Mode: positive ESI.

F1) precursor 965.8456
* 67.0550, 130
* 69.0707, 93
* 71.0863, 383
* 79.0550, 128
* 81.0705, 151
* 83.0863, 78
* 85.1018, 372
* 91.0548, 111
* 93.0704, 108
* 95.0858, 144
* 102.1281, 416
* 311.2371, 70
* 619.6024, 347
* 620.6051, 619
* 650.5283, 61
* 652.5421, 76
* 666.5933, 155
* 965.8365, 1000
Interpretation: Fragments with one fitting formula: 102.1281 C6H16N+, 95.0858 C7H11+, 93.0704 C7H9+, 91.0548 C7H7+, 85.1018 C6H13+, 83.0863 C6H11+, 81.0705 C6H9+, 79.0550 C6H7+, 71.0863 C5H11+, 69.0707 C5H9+, 67.0550 C5H7+. Possible markers: 91.0548 (benzyl or tropylium). No formula scored well. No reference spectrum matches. The spectrum may be mixed. Elutes at 16.9 min. Collision energy 40.

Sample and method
Sample origin: Mus musculus
Instrument: Thermo Q Exactive Plus Orbitrap
Run details: material: heart; method: positive ion mode, reversed phase C18; time: 2 weeks post-surgery; treatment: transverse aortic constriction; genotype: Fgf21 floxed control (wild type)
Project: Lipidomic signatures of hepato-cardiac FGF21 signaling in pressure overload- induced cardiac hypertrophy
